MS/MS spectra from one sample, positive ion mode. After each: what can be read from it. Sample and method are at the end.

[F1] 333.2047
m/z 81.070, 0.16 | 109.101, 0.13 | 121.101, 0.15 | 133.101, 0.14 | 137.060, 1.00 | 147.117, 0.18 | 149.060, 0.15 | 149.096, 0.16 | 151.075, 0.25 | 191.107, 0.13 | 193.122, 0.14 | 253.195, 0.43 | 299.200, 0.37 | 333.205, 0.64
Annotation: Ion formula probably C20H29O4+. Estimated probability 0.70. Elutes at 301 s.
Assigned peaks: m/z 81.070 C6H9+ | m/z 109.101 C8H13+ | m/z 121.101 C9H13+ | m/z 133.101 C10H13+ | m/z 137.060 C8H9O2+ | m/z 147.117 C11H15+ | m/z 149.060 C9H9O2+ | m/z 149.096 C10H13O+ | m/z 151.075 C9H11O2+ | m/z 191.107 C12H15O2+ | m/z 193.122 C12H17O2+ | m/z 253.195 C19H25+ (loss of CH4O4) | m/z 333.205 C20H29O4+ precursor

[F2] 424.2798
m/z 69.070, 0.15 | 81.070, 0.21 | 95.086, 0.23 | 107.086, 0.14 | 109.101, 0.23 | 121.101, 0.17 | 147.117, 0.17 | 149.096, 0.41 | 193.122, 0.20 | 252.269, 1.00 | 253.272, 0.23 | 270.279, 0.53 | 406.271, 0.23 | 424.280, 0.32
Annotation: Ion formula probably C20H43NO6P+. This scan alone may not settle the call. Estimated probability 0.76. Elutes at 303 s.
Assigned peaks: m/z 69.070 C5H9+ | m/z 81.070 C6H9+ | m/z 95.086 C7H11+ | m/z 107.086 C8H11+ | m/z 109.101 C8H13+ | m/z 121.101 C9H13+ | m/z 147.117 C11H15+ | m/z 149.096 C10H13O+ | m/z 193.122 C12H17O2+ | m/z 252.269 C17H34N+ | m/z 270.279 C17H36NO+ | m/z 406.271 C20H41NO5P+ (loss of H2O) | m/z 424.280 C20H43NO6P+ precursor

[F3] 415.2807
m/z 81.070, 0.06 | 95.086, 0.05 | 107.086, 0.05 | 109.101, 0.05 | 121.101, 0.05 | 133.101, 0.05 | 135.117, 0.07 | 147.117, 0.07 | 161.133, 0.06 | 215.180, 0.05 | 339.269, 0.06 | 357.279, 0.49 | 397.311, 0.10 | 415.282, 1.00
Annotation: Likely ChenoDeoxyCholic acid, CC(CCC(=O)O)C1CCC2C3C(O)CC4CC(O)CCC4(C)C3CCC12C or a close isomer (C24H40O4, [M+Na]+). Likely class: Steroids and steroid derivatives. Estimated probability 0.85. Elutes at 297 s.
Structure candidates for C24H40O4 [M+Na]+, most likely first: Deoxycholic acid, CC(CCC(=O)O)C1CCC2C3CCC4CC(O)CCC4(C)C3CC(O)C12C 0.30 | CC(CCC(=O)O)C1CCC2C3CCC4CC(O)CCC4(C)C3C(O)CC12C 0.07 | ChenoDeoxyCholic acid, CC(CCC(=O)O)C1CCC2C3C(O)CC4CC(O)CCC4(C)C3CCC12C 0.07 | not listed 0.56
Assigned peaks: m/z 81.070 C6H9+ | m/z 95.086 C7H11+ | m/z 107.086 C8H11+ | m/z 109.101 C8H13+ | m/z 121.101 C9H13+ | m/z 133.101 C10H13+ | m/z 135.117 C10H15+ | m/z 147.117 C11H15+ | m/z 161.133 C12H17+ | m/z 215.180 C16H23+ | m/z 339.269 C24H35O+ (loss of H5NaO3) | m/z 357.279 C24H37O2+ (loss of H3NaO2) | m/z 415.282 C24H40NaO4+ precursor

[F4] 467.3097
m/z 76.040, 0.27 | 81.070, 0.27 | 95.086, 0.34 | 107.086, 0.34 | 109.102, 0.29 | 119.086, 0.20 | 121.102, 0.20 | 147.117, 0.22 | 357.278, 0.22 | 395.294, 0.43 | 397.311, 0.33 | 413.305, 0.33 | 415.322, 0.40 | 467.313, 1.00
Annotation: Small ions: 147.117 C11H15+, 121.102 C9H13+, 119.086 C9H11+, 109.102 C8H13+, 107.086 C8H11+, 95.086 C7H11+, 81.070 C6H9+, 76.040 C2H6NO2+. No formula scored well. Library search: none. Elutes at 296 s.

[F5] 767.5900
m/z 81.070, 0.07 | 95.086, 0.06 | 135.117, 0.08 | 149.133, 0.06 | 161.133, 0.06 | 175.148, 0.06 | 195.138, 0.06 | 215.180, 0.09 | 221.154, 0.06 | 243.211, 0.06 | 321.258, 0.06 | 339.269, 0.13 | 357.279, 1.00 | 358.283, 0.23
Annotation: Small ions: 161.133 C12H17+, 149.133 C11H17+, 135.117 C10H15+, 95.086 C7H11+, 81.070 C6H9+. No formula scored well. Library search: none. Elutes at 298 s.

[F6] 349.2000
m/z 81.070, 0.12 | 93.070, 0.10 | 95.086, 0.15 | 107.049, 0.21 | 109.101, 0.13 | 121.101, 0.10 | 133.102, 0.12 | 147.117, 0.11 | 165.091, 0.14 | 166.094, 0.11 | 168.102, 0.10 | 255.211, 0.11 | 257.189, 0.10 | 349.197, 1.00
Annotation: Candidate ion formulas, none certain: C20H29O5+ (81% of fragment height). If C20H29O5+: main product ions: 257.189 C18H25O+, 165.091 C10H13O2+, 147.117 C11H15+, 133.102 C10H13+, 121.101 C9H13+, 109.101 C8H13+, 107.049 C7H7O+, 95.086 C7H11+, 93.070 C7H9+, 81.070 C6H9+. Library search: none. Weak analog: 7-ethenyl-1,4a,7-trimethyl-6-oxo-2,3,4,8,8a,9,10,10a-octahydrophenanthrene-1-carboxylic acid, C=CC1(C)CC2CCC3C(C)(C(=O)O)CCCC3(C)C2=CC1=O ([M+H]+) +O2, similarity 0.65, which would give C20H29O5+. Elutes at 300 s.

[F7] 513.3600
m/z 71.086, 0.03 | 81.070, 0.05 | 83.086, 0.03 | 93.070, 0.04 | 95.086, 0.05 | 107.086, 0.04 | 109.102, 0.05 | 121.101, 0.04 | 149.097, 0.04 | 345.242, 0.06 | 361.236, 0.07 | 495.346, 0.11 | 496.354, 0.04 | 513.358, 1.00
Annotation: Ion formula probably C32H49O5+. Estimated probability 0.70. Elutes at 303 s.
Assigned peaks: m/z 71.086 C5H11+ | m/z 81.070 C6H9+ | m/z 83.086 C6H11+ | m/z 93.070 C7H9+ | m/z 95.086 C7H11+ | m/z 107.086 C8H11+ | m/z 109.102 C8H13+ | m/z 121.101 C9H13+ | m/z 149.097 C10H13O+ | m/z 345.242 C22H33O3+ | m/z 361.236 C22H33O4+ | m/z 495.346 C32H47O4+ (loss of H2O) | m/z 496.354 C32H48O4+• | m/z 513.358 C32H49O5+ precursor

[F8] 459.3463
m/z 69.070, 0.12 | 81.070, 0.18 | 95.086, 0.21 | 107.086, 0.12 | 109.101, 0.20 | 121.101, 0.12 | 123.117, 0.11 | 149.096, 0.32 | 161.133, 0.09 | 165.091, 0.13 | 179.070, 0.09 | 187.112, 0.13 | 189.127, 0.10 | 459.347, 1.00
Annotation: Tentatively 5beta-cholestane-3alpha,7alpha,12alpha,26-tetrol, CC(CO)CCCC(C)C1CCC2C3C(O)CC4CC(O)CCC4(C)C3CC(O)C12C or a related isomer (C27H48O4, [M+Na]+). Likely class: Steroids and steroid derivatives. This ion alone may not settle the call. Estimated probability 0.53. Elutes at 304 s.
Assigned peaks: m/z 69.070 C5H9+ | m/z 81.070 C6H9+ | m/z 95.086 C7H11+ | m/z 107.086 C8H11+ | m/z 109.101 C8H13+ | m/z 121.101 C9H13+ | m/z 123.117 C9H15+ | m/z 149.096 C10H13O+ | m/z 161.133 C12H17+ | m/z 165.091 C10H13O2+ | m/z 179.070 C10H11O3+ | m/z 187.112 C13H15O+ | m/z 189.127 C13H17O+ | m/z 459.347 C27H48NaO4+ precursor

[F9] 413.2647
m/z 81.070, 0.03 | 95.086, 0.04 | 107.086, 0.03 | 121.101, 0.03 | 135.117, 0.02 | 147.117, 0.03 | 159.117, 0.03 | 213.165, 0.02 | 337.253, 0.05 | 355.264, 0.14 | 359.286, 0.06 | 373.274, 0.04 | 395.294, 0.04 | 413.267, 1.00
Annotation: Ion C24H38NaO4+, likely [M+Na]+ of C24H38O4; structure open. Likely class: Steroids and steroid derivatives. Estimated probability 0.97. Elutes at 299 s.
Structure candidates for C24H38O4 [M+Na]+, most likely first: Apocholic acid, CC(CCC(=O)O)C1CCC2=C3CCC4CC(O)CCC4(C)C3CC(O)C21C 0.21 | 3a,7k-chenodeoxy-cholic-acid, CC(CCC(=O)O)C1CCC2C3C(=O)CC4CC(O)CCC4(C)C3CCC12C 0.19 | 6beta-Hydroxy-3-oxo-5beta-cholan-24-oic Acid, CC(CCC(=O)O)C1CCC2C3CC(O)C4CC(=O)CCC4(C)C3CCC12C 0.06 | 3beta-Hydroxy-11-oxo-5beta-cholan-24-oic Acid, CC(CCC(=O)O)C1CCC2C3CCC4CC(O)CCC4(C)C3C(=O)CC12C 0.06 | not listed 0.48
Assigned peaks: m/z 81.070 C6H9+ | m/z 95.086 C7H11+ | m/z 107.086 C8H11+ | m/z 121.101 C9H13+ | m/z 135.117 C10H15+ | m/z 147.117 C11H15+ | m/z 159.117 C12H15+ | m/z 213.165 C16H21+ | m/z 337.253 C24H33O+ (loss of H5NaO3) | m/z 355.264 C24H35O2+ (loss of H3NaO2) | m/z 413.267 C24H38NaO4+ precursor

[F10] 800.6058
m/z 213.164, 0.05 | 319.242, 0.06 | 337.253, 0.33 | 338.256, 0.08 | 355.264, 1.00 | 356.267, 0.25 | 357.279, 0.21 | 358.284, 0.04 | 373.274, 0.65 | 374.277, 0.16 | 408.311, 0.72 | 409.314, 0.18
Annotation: Ion formula probably C48H82NO8+. This ion alone may not settle the call. Estimated probability 0.72. Elutes at 299 s.
Assigned peaks: m/z 213.164 C16H21+ | m/z 319.242 C24H31+ | m/z 337.253 C24H33O+ | m/z 355.264 C24H35O2+ | m/z 357.279 C24H37O2+ | m/z 373.274 C24H37O3+ | m/z 408.311 C24H42NO4+

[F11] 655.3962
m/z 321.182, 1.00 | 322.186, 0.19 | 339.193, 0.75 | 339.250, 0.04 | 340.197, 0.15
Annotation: Ion formula probably C40H56NaO6+. Estimated probability 0.75. Elutes at 303 s.
Assigned peaks: m/z 321.182 C20H26NaO2+ | m/z 339.193 C20H28NaO3+

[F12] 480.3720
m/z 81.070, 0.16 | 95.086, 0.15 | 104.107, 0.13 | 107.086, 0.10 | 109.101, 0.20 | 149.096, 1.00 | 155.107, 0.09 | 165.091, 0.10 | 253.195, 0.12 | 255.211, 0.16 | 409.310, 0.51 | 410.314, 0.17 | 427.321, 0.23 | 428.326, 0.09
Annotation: Small ions: 109.101 C8H13+, 107.086 C8H11+, 104.107 C5H14NO+, 95.086 C7H11+, 81.070 C6H9+. No formula scored well. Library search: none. Elutes at 302 s.

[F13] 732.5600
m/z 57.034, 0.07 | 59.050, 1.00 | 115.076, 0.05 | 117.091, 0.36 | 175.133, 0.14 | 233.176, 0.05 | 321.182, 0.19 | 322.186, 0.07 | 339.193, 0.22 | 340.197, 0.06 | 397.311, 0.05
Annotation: Small ions: 59.050 C3H7O+, 57.034 C3H5O+. No formula scored well. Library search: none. Elutes at 302 s.

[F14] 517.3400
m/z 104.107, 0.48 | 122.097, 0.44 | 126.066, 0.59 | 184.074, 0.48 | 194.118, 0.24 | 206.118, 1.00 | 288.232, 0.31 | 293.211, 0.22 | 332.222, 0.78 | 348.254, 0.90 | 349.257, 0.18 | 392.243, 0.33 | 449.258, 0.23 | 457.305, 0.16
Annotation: Small ions: 122.097 C8H12N+, 104.107 C5H14NO+. No formula scored well. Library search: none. Elutes at 296 s.

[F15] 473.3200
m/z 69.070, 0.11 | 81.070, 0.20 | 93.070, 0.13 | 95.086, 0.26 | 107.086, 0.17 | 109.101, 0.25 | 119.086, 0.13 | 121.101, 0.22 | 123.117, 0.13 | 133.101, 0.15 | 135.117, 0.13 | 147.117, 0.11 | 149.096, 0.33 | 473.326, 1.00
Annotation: Small ions: 147.117 C11H15+, 135.117 C10H15+, 133.101 C10H13+, 123.117 C9H15+, 121.101 C9H13+, 119.086 C9H11+, 109.101 C8H13+, 107.086 C8H11+, 95.086 C7H11+, 93.070 C7H9+, 81.070 C6H9+, 69.070 C5H9+. Candidate ion formulas, none certain: C24H45N2O7+ (100% of fragment height); C28H45N2O2S+ (100% of fragment height). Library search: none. Elutes at 300 s.

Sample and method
Organism or sample type: Rattus norvegicus
MS platform: Q Exactive
Preparation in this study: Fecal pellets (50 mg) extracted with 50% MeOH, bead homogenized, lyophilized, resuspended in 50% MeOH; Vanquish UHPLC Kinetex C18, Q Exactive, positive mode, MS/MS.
Sample metadata: material: feces
Dataset: ONR RatStudy
